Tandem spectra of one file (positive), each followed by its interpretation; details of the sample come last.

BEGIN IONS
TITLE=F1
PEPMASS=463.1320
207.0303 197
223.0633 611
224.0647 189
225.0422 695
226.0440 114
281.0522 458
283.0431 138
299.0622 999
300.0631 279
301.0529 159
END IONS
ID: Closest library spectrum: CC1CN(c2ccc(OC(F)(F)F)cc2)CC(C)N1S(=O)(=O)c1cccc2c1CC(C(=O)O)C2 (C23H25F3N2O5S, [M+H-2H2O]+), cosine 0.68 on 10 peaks; too weak to name it. It comes off at 495 s.

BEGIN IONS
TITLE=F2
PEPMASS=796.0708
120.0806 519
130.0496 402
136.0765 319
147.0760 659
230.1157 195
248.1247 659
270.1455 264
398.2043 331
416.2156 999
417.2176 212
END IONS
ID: Small ions: 147.0760 C5H11N2O3+, 130.0496 C5H8NO3+, 120.0806 C8H10N+. It comes off at 332 s.

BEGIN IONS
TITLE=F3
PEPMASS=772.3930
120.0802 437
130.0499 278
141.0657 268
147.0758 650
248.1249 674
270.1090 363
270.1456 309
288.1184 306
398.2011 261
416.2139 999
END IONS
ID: Small ions: 141.0657 C6H9N2O2+, 130.0499 C5H8NO3+. It comes off at 331 s.

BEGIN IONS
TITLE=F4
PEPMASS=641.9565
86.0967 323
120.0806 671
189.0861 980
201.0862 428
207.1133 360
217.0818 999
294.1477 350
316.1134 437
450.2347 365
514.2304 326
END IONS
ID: Small ions: 120.0806 C8H10N+, 86.0967 C5H12N+. It comes off at 269 s.

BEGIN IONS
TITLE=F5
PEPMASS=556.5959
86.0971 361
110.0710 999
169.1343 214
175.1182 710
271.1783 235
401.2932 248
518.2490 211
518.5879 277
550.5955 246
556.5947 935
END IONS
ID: Small ions: 110.0710 C5H8N3+. It comes off at 272 s.

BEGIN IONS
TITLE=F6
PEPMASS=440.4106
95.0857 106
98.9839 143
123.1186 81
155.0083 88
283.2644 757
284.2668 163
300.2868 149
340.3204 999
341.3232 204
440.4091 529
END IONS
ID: The ion is C27H54NO3+. This scan alone may not settle the call. It comes off at 459 s.

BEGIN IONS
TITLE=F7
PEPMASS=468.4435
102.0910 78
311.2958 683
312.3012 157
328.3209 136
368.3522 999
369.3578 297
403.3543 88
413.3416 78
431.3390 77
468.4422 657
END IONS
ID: Tentatively CCCCCCCCCCCCCCCCCC(=O)OCCN1C(C)(C)CC(O)CC1(C)C or a related isomer (C29H57NO3, [M+H]+). It comes off at 497 s.

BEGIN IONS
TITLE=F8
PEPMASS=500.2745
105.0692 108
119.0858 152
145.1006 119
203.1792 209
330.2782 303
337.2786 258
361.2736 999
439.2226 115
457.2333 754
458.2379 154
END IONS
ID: Small ions: 119.0858 C9H11+. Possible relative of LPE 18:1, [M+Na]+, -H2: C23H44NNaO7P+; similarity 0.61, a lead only. It comes off at 405 s.

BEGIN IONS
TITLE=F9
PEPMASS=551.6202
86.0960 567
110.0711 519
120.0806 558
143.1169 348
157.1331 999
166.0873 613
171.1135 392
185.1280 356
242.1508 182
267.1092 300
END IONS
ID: Small ions: 120.0806 C8H10N+, 110.0711 C5H8N3+, 86.0960 C5H12N+. It comes off at 260 s.

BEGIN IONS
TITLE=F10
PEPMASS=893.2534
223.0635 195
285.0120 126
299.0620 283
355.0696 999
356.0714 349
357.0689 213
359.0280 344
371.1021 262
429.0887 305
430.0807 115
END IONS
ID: Reads as siloxane background ion. Estimated probability 0.95. It comes off at 652 s.

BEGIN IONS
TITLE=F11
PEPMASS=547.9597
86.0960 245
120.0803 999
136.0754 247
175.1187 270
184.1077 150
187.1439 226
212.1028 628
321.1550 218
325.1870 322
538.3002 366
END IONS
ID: Small ions: 136.0754 C8H10NO+, 120.0803 C8H10N+, 86.0960 C5H12N+. It comes off at 295 s.

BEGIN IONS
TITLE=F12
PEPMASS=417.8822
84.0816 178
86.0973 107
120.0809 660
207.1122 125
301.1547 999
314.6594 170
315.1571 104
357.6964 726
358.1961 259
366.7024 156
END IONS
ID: Small ions: 120.0809 C8H10N+. It comes off at 305 s.

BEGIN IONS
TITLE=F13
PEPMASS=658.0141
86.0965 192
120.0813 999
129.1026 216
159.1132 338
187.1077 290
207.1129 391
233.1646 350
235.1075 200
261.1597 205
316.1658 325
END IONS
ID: Small ions: 159.1132 C7H15N2O2+, 129.1026 C6H13N2O+, 120.0813 C8H10N+, 86.0965 C5H12N+. It comes off at 284 s.

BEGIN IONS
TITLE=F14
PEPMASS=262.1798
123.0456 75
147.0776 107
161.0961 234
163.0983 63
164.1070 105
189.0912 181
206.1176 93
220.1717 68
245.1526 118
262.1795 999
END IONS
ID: The ion is C16H24NO2+. It comes off at 787 s.

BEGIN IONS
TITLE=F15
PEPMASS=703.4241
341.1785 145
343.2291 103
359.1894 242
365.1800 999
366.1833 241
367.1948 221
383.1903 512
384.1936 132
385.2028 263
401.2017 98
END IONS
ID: Unknown. It comes off at 440 s.

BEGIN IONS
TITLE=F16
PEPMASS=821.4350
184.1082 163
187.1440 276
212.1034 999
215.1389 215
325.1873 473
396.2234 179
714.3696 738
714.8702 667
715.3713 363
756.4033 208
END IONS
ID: Unassigned. It comes off at 294 s.

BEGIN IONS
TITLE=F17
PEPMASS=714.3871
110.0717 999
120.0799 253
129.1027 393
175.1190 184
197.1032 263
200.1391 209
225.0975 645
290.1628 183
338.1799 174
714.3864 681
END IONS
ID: Small ions: 129.1027 C6H13N2O+, 110.0717 C5H8N3+. It comes off at 263 s.

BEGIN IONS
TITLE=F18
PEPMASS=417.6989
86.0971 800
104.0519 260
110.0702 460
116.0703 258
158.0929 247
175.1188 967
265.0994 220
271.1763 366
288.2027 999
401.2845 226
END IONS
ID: Small ions: 158.0929 C6H12N3O2+, 116.0703 C5H10NO2+. It comes off at 272 s.

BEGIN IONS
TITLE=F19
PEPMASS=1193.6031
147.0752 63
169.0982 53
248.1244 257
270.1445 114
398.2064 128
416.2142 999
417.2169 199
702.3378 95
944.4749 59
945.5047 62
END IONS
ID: Tentatively the lipid LPI 18:2 (C27H49O12P, [2M+H]+). This ion alone may not settle the call. Estimated probability 0.52. It comes off at 332 s.
Assigned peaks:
416.2142: C31H28O+•
169.0982: C6H18O3P+

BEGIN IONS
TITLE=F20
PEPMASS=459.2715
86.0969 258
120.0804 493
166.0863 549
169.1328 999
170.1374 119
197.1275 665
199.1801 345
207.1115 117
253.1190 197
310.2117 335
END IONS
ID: Small ions: 120.0804 C8H10N+, 86.0969 C5H12N+. It comes off at 291 s.

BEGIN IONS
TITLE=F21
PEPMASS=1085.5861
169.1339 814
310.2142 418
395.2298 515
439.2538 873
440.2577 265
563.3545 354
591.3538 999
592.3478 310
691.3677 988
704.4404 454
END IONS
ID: Small ions: 169.1339 C9H17N2O+. It comes off at 324 s.

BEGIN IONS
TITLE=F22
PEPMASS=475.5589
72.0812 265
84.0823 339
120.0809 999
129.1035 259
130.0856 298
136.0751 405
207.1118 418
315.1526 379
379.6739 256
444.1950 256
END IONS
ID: Small ions: 120.0809 C8H10N+, 72.0812 C4H10N+. It comes off at 280 s.

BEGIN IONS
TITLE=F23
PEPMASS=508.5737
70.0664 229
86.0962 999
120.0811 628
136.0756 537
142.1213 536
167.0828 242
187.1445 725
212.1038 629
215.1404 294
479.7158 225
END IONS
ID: Small ions: 136.0756 C8H10NO+, 120.0811 C8H10N+, 86.0962 C5H12N+. It comes off at 310 s.

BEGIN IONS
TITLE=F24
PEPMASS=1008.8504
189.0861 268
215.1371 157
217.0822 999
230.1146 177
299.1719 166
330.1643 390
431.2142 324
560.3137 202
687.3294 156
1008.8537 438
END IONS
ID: No annotation. It comes off at 282 s.

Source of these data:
Source: Homo sapiens
Acquired on: maXis
Mdd onset: Before HIV
Clinical group: HIV+, Current MDD
Material: blood plasma
Data set: HNRC Plasma Samples - HIV+ and Control Patients - U19
